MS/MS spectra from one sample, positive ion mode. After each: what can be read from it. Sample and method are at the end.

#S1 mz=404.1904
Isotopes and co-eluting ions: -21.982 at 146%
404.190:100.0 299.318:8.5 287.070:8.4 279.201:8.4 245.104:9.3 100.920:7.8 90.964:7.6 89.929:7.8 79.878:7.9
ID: Tentative composition C17H27N5NaO5+. This ion alone may not settle the call. RT = 10.0 min Collision energy 35.

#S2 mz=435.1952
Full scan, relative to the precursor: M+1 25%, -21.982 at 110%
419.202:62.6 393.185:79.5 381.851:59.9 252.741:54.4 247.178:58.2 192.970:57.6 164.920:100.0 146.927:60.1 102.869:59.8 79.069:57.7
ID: Tentative composition C17H28N6NaO6+. This ion alone may not settle the call. Much of the strong signal is not assigned to this ion. RT = 10.1 min Collision energy 35.

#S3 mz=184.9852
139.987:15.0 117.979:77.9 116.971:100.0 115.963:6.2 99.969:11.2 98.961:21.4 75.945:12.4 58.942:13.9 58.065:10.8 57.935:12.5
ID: Likely inorganic or metal-containing ion. Estimated probability 0.80. The spectrum may be mixed. RT = 10.1 min Collision energy 35.

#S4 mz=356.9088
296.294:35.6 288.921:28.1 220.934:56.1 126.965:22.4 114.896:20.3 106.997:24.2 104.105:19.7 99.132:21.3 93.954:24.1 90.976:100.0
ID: Likely inorganic or metal-containing ion. Estimated probability 0.65. RT = 10.1 min Collision energy 35.

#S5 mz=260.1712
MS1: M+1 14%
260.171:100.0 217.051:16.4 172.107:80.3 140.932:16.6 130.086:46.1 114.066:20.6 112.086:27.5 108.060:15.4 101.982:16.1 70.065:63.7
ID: Main product ions: 172.107 C7H14N3O2+, 70.065 C4H8N+. C10H22N5O3+; most likely C10H21N5O3 as [M+H]+. No structure assigned. Class: Carboxylic acids and derivatives. Estimated probability 0.82. RT = 10.1 min Collision energy 35.

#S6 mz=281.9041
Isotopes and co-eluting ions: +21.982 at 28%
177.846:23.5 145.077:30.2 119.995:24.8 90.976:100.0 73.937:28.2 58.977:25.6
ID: Likely inorganic or metal-containing ion. Estimated probability 0.65. RT = 10.1 min Collision energy 35.

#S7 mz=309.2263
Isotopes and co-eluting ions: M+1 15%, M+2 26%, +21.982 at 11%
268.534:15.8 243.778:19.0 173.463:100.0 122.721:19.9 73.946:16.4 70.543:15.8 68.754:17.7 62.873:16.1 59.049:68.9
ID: Ion formula C15H33O6+; adduct and structure open. Much of the strong signal is not assigned to this ion. RT = 10.2 min Collision energy 35.

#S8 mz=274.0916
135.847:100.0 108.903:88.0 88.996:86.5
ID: Ion formula C11H16NO7+; adduct and structure open. This scan alone may not settle the call. The spectrum may be mixed. RT = 10.2 min Collision energy 35.

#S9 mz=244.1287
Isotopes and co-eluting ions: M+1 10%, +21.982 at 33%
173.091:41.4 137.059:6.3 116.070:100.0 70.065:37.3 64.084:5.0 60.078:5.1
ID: Fragment formulas: 173.091 C7H13N2O3+, 116.070 C5H10NO2+. [M+H]+ of C10H17N3O4; a weak lead is alanylglycyl-proline, CC(N)C(=O)NCC(=O)N1CCCC1C(=O)O or something close to it. Estimated probability 0.63. RT = 10.2 min Collision energy 35.
Possible structures for C10H17N3O4 [M+H]+ (probability): alanylglycyl-proline, CC(N)C(=O)NCC(=O)N1CCCC1C(=O)O (0.63); something else (0.37)

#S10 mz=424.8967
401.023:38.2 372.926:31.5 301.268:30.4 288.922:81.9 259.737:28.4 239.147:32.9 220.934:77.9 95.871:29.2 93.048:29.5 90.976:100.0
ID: Likely inorganic or metal-containing ion. Estimated probability 0.65. RT = 10.2 min Collision energy 35.

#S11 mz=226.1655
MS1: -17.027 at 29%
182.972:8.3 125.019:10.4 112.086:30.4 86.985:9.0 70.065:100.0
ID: Tentative composition C10H20N5O+. Estimated probability 0.71. RT = 10.2 min Collision energy 35.

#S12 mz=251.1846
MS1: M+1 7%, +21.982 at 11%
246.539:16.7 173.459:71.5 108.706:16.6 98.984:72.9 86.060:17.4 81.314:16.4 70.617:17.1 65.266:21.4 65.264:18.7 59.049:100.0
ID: Tentative composition C12H27O5+. Much of the strong signal is not assigned to this ion. RT = 10.2 min Collision energy 35.

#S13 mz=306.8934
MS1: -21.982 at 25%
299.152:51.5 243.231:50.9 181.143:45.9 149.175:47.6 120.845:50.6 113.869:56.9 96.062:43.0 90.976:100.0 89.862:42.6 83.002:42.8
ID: Likely inorganic or metal-containing ion. This scan alone may not settle the call. Estimated probability 0.77. RT = 10.2 min Collision energy 35.

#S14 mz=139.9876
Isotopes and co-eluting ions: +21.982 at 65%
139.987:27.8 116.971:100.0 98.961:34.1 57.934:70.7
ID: Likely inorganic or metal-containing ion. Estimated probability 0.80. RT = 10.2 min Collision energy 35.

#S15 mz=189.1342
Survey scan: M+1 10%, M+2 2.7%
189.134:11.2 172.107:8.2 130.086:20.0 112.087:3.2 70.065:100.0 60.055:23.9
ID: Peaks explained: 172.107 C7H14N3O2+, 130.086 C6H12NO2+, 70.065 C4H8N+. Likely Arginine methyl ester, COC(=O)C(N)CCCN=C(N)N or a close isomer (C7H16N4O2, [M+H]+). Estimated probability 0.82. RT = 10.2 min Collision energy 35.

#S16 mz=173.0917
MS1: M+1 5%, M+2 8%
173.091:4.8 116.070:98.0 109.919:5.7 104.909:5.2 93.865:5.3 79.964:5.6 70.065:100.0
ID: [M+H]+ of C7H12N2O3; a weak lead is Glycyl-L-proline, NCC(=O)N1CCCC1C(=O)O or something close to it. Estimated probability 0.66. RT = 10.2 min Collision energy 35.
Possible structures for C7H12N2O3 [M+H]+ (probability): Glycyl-L-proline, NCC(=O)N1CCCC1C(=O)O (0.66); something else (0.34)

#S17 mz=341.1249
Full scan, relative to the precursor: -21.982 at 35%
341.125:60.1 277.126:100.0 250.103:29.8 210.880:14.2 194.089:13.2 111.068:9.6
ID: Assigned ions: 277.126 C11H18N4NaO3+, 250.103 C11H17NNaO4+, 194.089 C7H13N3NaO2+. Tentative composition C12H22N4NaO4S+. Estimated probability 0.67. RT = 10.2 min Collision energy 35.
Possible structures for C12H22N4O4S [M+Na]+ (probability): CS(=O)CCC(N)C(=O)N1CCCC1C(=O)NCC(N)=O (in silico) (0.21); something else (0.79)

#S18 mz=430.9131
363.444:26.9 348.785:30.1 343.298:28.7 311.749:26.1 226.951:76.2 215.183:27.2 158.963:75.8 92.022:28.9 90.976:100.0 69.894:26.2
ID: Probably not a sample metabolite as such: salt cluster ion, C6H6O12Na7+. This scan alone may not settle the call. Estimated probability 0.83. RT = 10.2 min Collision energy 35.

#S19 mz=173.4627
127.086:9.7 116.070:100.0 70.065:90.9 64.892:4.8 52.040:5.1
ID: No formula scored well. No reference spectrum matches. The spectrum may be mixed. RT = 10.2 min Collision energy 35.

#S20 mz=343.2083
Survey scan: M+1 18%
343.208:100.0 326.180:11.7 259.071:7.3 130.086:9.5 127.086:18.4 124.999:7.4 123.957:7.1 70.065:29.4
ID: C14H27N6O4+; most likely C14H26N6O4 as [M+H]+. No structure assigned. This scan alone may not settle the call. Estimated probability 0.77. RT = 10.3 min Collision energy 35.

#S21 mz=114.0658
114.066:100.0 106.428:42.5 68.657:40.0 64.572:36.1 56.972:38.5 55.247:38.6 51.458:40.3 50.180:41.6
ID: Tentative composition C4H8N3O+. This scan alone may not settle the call. Much of the strong signal is not assigned to this ion. RT = 10.3 min Collision energy 35.

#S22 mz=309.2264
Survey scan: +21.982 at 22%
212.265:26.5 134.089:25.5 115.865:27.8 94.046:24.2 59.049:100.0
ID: Tentative composition C15H33O6+. This scan alone may not settle the call. Much of the strong signal is not assigned to this ion. RT = 10.3 min Collision energy 35.

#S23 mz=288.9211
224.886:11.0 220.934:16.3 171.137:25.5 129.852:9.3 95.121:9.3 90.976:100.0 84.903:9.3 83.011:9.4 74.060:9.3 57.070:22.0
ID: No formula scored well. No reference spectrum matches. RT = 10.3 min Collision energy 35.

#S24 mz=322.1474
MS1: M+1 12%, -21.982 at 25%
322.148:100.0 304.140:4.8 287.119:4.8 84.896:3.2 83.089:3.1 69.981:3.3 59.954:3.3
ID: Tentative composition C12H21N5NaO4+. This scan alone may not settle the call. RT = 10.3 min Collision energy 35.

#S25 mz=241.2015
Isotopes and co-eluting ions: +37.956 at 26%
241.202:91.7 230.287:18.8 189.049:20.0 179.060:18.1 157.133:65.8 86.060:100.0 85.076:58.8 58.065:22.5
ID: Fragments: 157.133 C8H17N2O+, 86.060 C4H8NO+, 85.076 C4H9N2+, 58.065 C3H8N+. Tentative composition C12H25N4O+. Estimated probability 0.85. RT = 10.3 min Collision energy 35.

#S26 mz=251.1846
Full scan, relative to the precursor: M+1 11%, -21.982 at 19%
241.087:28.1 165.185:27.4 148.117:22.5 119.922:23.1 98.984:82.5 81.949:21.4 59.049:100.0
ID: Neutral losses: C3H2O3 to 165.185. Tentative composition C12H27O5+. Much of the strong signal is not assigned to this ion. RT = 10.3 min Collision energy 35.

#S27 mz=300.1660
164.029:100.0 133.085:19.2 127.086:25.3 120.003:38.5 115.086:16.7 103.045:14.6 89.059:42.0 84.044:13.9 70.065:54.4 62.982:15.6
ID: C12H22N5O4+; most likely C12H21N5O4 as [M+H]+. No structure assigned. This scan alone may not settle the call. Estimated probability 0.92. The spectrum may be mixed. RT = 10.3 min Collision energy 35.
Possible structures for C12H21N5O4 [M+H]+ (probability): NC(=O)CCC(N)C(=O)NCC(=O)N1CCCC1C(N)=O (in silico) (0.13); something else (0.87)

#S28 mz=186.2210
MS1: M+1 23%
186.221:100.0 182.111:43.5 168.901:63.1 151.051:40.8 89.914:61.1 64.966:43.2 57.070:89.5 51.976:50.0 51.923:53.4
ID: Tentative composition C12H28N+. Much of the strong signal is not assigned to this ion. RT = 10.3 min Collision energy 35.

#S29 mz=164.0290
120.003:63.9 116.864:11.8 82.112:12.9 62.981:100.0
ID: Likely inorganic or metal-containing ion. This scan alone may not settle the call. Estimated probability 0.78. RT = 10.4 min Collision energy 35.

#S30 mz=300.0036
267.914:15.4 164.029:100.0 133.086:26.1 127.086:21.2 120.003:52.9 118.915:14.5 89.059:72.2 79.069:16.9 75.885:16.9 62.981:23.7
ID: No formula scored well. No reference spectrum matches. The spectrum may be mixed. RT = 10.4 min Collision energy 35.

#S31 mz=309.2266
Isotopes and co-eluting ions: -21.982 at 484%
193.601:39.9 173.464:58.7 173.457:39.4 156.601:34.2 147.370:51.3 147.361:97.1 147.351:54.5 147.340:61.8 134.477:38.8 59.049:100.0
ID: Tentative composition C15H33O6+. This scan alone may not settle the call. Much of the strong signal is not assigned to this ion. RT = 10.4 min Collision energy 35.

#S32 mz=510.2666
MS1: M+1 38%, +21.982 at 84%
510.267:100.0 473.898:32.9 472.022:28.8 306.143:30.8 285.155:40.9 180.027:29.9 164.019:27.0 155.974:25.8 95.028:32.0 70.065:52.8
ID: C22H36N7O7+; most likely C22H35N7O7 as [M+H]+. No structure assigned. This scan alone may not settle the call. Estimated probability 0.78. RT = 10.4 min Collision energy 35.

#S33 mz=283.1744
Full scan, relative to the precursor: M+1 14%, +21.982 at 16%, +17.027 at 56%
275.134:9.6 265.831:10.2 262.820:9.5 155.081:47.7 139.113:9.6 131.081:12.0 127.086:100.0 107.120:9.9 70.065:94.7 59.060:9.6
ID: No formula scored well. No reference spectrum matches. RT = 10.4 min Collision energy 35.

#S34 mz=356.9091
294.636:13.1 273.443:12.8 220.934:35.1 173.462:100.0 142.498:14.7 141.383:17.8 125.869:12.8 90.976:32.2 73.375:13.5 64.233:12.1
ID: Likely inorganic or metal-containing ion. This scan alone may not settle the call. Estimated probability 0.78. RT = 10.4 min Collision energy 35.

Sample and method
Species: Homo sapiens
MS platform: Obitrap ID-X Tribrid
Material: tibial bone
Time: 2-10 days (fresh, pre-placement)
Method: HILIC, positive ESI, metabolomics
Decomposition stage: Fresh
Clinical group: deceased body donor
Dataset: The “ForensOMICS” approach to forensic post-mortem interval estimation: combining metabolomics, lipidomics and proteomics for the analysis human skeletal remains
